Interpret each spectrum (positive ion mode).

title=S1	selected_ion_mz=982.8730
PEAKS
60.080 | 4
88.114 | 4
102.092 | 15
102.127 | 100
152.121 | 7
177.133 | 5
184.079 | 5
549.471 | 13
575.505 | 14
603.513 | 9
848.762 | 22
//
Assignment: Best ion formula, uncertain: C63H116NO6+. RT = 10.3 min

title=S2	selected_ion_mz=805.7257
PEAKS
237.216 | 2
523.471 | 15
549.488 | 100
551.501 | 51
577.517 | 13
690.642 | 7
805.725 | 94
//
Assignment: Best ion formula, uncertain: C51H97O6+. RT = 10.4 min

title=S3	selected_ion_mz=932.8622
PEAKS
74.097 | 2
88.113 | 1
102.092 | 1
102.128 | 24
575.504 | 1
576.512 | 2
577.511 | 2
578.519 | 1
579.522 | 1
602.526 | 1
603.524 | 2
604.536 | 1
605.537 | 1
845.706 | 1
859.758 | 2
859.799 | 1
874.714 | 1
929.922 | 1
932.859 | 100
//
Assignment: Best ion formula, uncertain: C59H114NO6+. RT = 10.4 min

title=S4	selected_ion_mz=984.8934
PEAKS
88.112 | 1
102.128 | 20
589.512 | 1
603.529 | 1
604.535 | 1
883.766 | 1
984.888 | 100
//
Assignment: Best ion formula, uncertain: C63H118NO6+. Likely class: Glycerolipids. A better scan would help confirm this. RT = 10.5 min

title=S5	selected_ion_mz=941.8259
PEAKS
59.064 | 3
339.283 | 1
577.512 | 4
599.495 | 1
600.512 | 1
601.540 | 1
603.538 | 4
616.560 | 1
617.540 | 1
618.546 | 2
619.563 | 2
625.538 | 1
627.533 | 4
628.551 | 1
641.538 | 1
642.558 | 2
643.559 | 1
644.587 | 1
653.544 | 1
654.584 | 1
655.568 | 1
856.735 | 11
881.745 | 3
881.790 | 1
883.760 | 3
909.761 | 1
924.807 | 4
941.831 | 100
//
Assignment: Best ion formula, uncertain: C59H109N2O6+. Another ion of the same compound would help confirm this. RT = 10.5 min

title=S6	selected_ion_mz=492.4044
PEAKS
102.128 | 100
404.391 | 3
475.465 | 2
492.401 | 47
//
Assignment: Best ion formula, uncertain: C30H54NO4+. RT = 10.7 min

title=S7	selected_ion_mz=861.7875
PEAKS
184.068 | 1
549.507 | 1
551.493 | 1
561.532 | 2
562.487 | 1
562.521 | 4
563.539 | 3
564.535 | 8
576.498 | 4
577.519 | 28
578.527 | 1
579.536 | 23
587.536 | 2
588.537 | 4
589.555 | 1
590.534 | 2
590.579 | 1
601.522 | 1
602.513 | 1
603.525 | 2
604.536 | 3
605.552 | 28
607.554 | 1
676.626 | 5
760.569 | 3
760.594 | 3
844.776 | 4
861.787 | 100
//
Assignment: Best ion formula, uncertain: C55H105O6+. RT = 10.8 min

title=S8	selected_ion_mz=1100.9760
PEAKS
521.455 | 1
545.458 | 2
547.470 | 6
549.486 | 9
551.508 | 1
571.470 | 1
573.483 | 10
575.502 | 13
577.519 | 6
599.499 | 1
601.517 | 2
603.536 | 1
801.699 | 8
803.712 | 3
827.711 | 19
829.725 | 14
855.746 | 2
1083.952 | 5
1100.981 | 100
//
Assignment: Best ion formula, uncertain: C69H130NO8+. RT = 11.0 min.
Candidates for C69H126O8 [M+NH4]+, with the chance of each: CCCC=CCC=CCCCCCCCC(=O)OC(COC(=O)CCCCCCCC=CCCCCCC)COC(=O)CCCCCC(CCCCCCCCCCC)OC(=O)CCCCCCCCCCCCCCC (in silico), p=7%; CCCC=CCC=CCCCCCCCC(=O)OC(COC(=O)CCCCCCCC=CCCCCCC)COC(=O)CCCCCCCC(CCCCCCCCC)OC(=O)CCCCCCCCCCCCCCC (in silico), p=3%; not listed, p=90%

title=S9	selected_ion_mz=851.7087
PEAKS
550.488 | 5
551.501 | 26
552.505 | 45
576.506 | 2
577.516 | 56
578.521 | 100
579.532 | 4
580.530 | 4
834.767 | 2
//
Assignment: Best ion formula, uncertain: C53H96NaO6+. RT = 11.0 min

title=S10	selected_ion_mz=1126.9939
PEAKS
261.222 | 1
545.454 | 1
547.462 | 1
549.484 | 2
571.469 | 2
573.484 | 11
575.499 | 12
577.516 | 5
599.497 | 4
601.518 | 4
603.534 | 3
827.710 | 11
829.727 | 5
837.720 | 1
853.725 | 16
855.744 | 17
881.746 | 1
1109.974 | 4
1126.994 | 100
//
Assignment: Main product ions: 855.744 C55H99O6+, 853.725 C55H97O6+, 827.710 C53H95O6+. Best ion formula, uncertain: C71H132NO8+. Likely class: Glycerolipids. RT = 11.0 min

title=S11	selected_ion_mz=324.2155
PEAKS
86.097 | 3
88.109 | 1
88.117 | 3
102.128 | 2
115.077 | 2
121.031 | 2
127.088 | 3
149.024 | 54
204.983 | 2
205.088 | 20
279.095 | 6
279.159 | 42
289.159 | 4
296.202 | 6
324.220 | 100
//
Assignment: Precursor loses C2H7N to 279.159. Fragments with one fitting formula: 86.097 C5H12N+. RT = 11.0 min

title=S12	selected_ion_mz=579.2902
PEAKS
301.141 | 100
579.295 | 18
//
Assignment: Best ion formula, uncertain: C32H44NaO8+. RT = 11.0 min

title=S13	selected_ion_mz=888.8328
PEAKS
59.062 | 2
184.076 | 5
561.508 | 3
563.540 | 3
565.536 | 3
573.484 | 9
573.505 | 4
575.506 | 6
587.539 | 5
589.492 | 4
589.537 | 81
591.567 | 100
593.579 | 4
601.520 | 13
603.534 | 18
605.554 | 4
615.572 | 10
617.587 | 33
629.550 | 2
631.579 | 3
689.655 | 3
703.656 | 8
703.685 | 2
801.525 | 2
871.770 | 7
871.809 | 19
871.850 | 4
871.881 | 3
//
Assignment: Best ion formula, uncertain: C57H110NO5+. RT = 11.0 min

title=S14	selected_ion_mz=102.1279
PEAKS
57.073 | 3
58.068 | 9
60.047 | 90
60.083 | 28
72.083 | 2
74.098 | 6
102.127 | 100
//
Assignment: Best ion formula, uncertain: C6H16N+. May be an in-source fragment. Much of the strong signal is not assigned to this ion. RT = 11.1 min

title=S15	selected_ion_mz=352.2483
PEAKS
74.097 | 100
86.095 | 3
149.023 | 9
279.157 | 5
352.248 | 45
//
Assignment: Ion formula C20H34NO4+; adduct and structure open. A better scan would help confirm this. RT = 11.1 min

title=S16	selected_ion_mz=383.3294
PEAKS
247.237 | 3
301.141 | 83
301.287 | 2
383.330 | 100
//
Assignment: Best ion formula, uncertain: C27H43O+. The call may need more than this one scan. RT = 11.1 min

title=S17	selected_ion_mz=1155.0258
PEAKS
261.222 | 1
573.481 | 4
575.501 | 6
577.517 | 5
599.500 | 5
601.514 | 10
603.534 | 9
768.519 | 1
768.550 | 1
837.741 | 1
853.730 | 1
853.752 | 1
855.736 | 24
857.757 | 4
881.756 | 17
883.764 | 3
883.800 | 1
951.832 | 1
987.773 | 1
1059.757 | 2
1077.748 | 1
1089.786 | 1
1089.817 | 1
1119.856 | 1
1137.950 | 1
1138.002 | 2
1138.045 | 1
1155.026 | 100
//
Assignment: Ion formula C73H136NO8+; adduct and structure open. RT = 11.2 min

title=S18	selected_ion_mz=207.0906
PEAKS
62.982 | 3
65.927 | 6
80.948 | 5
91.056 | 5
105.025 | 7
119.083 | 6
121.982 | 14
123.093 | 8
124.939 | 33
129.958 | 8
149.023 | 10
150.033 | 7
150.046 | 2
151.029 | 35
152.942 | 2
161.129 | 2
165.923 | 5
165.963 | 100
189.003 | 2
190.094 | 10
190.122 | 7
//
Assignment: Likely calcium adduct ion: CaC8H18NONa+. RT = 11.2 min

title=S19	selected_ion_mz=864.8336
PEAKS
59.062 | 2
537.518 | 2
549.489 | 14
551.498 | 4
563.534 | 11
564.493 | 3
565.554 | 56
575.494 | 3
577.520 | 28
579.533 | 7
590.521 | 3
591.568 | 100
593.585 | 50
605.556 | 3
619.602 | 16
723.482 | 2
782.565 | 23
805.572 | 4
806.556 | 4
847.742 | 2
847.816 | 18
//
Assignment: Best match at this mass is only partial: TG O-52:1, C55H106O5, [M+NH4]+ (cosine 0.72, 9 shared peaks). RT = 11.2 min

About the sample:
Source: Mus musculus
Time: 24 weeks of age
Material: sciatic nerve
Strain: C57BL/6
Treatment: control diet
Data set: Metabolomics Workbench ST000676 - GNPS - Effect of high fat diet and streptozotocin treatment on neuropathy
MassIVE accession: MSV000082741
